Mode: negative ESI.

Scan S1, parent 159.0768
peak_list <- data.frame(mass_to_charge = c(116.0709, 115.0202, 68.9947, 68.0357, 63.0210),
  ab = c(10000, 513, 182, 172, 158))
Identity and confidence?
Tentatively N-carbamoyl-valine, CC(C)C(NC(N)=O)C(=O)O (C6H12N2O3, [M-H]-). Confidence 0.62. Elutes at 1.4 min. Energy setting: 57.
Assigned peaks: 116.0709 = C5H10NO2-
Structure candidates for C6H12N2O3 [M-H]-, most likely first: 0.62 N-carbamoyl-valine, CC(C)C(NC(N)=O)C(=O)O | 0.38 not listed

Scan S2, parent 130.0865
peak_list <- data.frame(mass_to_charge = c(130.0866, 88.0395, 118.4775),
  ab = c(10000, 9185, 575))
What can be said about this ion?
Likely formula C6H13NO2 ([M-H]-, ion C6H12NO2-). A better scan would help confirm this. Confidence 0.82. Elutes at 1.5 min. Energy setting: 57.
Assigned peaks: 88.0395 = C3H6NO2- | 130.0866 = C6H12NO2- (precursor)
Structure candidates for C6H13NO2 [M-H]-, most likely first: 0.10 2-[methyl(propan-2-yl)amino]acetic acid, CC(C)N(C)CC(=O)O | 0.90 not listed

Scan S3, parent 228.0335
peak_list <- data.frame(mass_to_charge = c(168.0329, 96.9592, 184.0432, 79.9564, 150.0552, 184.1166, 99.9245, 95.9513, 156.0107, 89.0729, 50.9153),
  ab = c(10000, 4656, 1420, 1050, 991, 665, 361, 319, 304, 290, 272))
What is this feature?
Composition C9H10NO4S-; not identified further. A better scan would help confirm this. The spectrum may be mixed. Elutes at 1.5 min. Energy setting: 57.

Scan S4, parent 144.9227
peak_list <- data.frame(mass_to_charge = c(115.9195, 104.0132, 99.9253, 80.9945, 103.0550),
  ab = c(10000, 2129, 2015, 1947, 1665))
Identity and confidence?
Reads as inorganic or metal-containing ion. A better scan would help confirm this. Confidence 0.74. The spectrum may be mixed. Elutes at 1.4 min. Energy setting: 57.

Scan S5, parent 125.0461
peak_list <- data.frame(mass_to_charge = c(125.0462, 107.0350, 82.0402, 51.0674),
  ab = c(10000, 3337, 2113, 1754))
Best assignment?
Likely formula C4H6N4O ([M-H]-, ion C4H5N4O-). Confidence 0.88. Elutes at 1.4 min. Energy setting: 57.
Assigned peaks: 82.0402 = C3H4N3- | 107.0350 = C4H3N4- | 125.0462 = C4H5N4O- (precursor)
Structure candidates for C4H6N4O [M-H]-, most likely first: 0.48 5-Aminoimidazole-4-carboxamide, NC(=O)c1nc[nH]c1N | 0.06 1H-imidazol-5-ylurea, NC(=O)Nc1cnc[nH]1 | 0.05 4-hydroxy-3-iminopyrazin-2-amine, N=c1c(N)nccn1O | 0.41 not listed

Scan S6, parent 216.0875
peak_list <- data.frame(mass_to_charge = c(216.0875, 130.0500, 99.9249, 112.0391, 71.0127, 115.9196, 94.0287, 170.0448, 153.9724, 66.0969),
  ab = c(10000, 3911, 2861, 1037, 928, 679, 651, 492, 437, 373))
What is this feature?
Tentative composition C9H14NO5-. Confidence 0.82. Elutes at 1.5 min. Energy setting: 57.
Assigned peaks: 71.0127 = C3H3O2- | 94.0287 = C5H4NO- | 112.0391 = C5H6NO2- | 130.0500 = C5H8NO3- | 170.0448 = C7H8NO4- | 216.0875 = C9H14NO5- (precursor)

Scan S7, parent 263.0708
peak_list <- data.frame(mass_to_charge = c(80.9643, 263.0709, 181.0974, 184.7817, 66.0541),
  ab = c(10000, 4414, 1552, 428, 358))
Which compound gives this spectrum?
Likely formula C9H16N2O5S ([M-H]-, ion C9H15N2O5S-). Likely class: Carboxylic acids and derivatives. A better scan would help confirm this. Confidence 0.92. Elutes at 1.5 min. Energy setting: 57.
Assigned peaks: 80.9643 = HO3S- | 181.0974 = C9H13N2O2- | 263.0709 = C9H15N2O5S- (precursor)

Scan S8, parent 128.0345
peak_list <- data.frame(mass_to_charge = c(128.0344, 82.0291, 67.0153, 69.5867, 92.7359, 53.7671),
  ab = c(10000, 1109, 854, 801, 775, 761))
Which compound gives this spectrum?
Composition C5H6NO3-; not identified further. A better scan would help confirm this. Elutes at 1.5 min. Energy setting: 57.

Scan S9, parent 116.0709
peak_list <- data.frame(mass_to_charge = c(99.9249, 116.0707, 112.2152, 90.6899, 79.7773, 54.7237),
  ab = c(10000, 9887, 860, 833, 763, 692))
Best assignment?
Composition C5H10NO2-; not identified further. A better scan would help confirm this. Elutes at 1.5 min. Energy setting: 57.

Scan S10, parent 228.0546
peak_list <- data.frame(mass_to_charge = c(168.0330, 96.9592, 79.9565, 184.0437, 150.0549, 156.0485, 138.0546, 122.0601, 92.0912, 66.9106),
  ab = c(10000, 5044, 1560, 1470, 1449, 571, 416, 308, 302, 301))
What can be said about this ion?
Likely formula C4H11NO4S ([M+CH3COO]-, ion C6H14NO6S-). Confidence 0.74. Elutes at 1.5 min. Energy setting: 57.
Assigned peaks: 96.9592 = HO4S- | 168.0330 = C4H10NO4S-
Structure candidates for C4H11NO4S [M+CH3COO]-, most likely first: 0.10 [2-(dimethylamino)ethoxy]sulfonic acid, CN(C)CCOS(=O)(=O)O | 0.04 (2-amino-2-methylpropyl) hydrogen sulfate, CC(C)(N)COS(=O)(=O)O | 0.03 2-(ethylamino)ethyl hydrogen sulfate, CCNCCOS(=O)(=O)O | 0.83 not listed

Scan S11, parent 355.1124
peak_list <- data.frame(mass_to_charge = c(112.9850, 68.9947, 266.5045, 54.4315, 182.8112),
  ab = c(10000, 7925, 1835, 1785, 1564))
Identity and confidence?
Likely formula C11H18N2O4 ([M+CF3COO]-, ion C13H18F3N2O6-). This ion alone may not settle the call. Confidence 0.93. Elutes at 1.5 min. Energy setting: 57.
Assigned peaks: 68.9947 = CF3- | 112.9850 = C2F3O2-

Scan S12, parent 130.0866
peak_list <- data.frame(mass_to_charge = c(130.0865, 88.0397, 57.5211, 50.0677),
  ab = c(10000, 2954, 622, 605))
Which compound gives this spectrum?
Likely formula C6H13NO2 ([M-H]-, ion C6H12NO2-). A better scan would help confirm this. Confidence 0.86. Elutes at 1.6 min. Energy setting: 57.
Assigned peaks: 88.0397 = C3H6NO2- | 130.0865 = C6H12NO2- (precursor)
Structure candidates for C6H13NO2 [M-H]-, most likely first: 0.27 Isoleucine, CCC(C)C(N)C(=O)O | 0.73 not listed

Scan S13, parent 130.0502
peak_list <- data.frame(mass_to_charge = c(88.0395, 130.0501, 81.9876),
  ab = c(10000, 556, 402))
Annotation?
Composition C5H8NO3-; not identified further. A better scan would help confirm this. Confidence 0.98. Elutes at 1.4 min. Energy setting: 57.
Assigned peaks: 88.0395 = C3H6NO2- | 130.0501 = C5H8NO3- (precursor)
Structure candidates for C5H9NO3 [M-H]-, most likely first: 0.27 N-acetylalanine, CC(=O)NC(C)C(=O)O | 0.05 N-Acetyl-beta-alanine, CC(=O)NCCC(=O)O | 0.68 not listed

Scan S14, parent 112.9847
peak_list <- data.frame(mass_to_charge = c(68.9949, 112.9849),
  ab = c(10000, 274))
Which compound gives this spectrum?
Likely Trifluoroacetic acid, O=C(O)C(F)(F)F (C2HF3O2, [M-H]-). A better scan would help confirm this. Confidence 0.77. Elutes at 1.5 min. Energy setting: 57.
Assigned peaks: 68.9949 = CF3- | 112.9849 = C2F3O2- (precursor)
Structure candidates for C2HF3O2 [M-H]-, most likely first: 0.77 Trifluoroacetic acid, O=C(O)C(F)(F)F | 0.23 not listed

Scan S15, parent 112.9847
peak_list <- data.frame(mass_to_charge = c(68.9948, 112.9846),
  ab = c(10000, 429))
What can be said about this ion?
Likely Trifluoroacetic acid, O=C(O)C(F)(F)F (C2HF3O2, [M-H]-). Likely class: Carboxylic acids and derivatives. A better scan would help confirm this. Confidence 0.77. Elutes at 1.4 min. Energy setting: 57.
Assigned peaks: 68.9948 = CF3- | 112.9846 = C2F3O2- (precursor)
Structure candidates for C2HF3O2 [M-H]-, most likely first: 0.77 Trifluoroacetic acid, O=C(O)C(F)(F)F | 0.23 not listed

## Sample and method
Acquired on: Thermo Q Exactive HF hybrid Orbitrap
Run type: medium control
Material: bacterial growth medium
Treatment: Nalidixicacid
Medium: Brain Heart Infusion
Dose: 20 µM
Study: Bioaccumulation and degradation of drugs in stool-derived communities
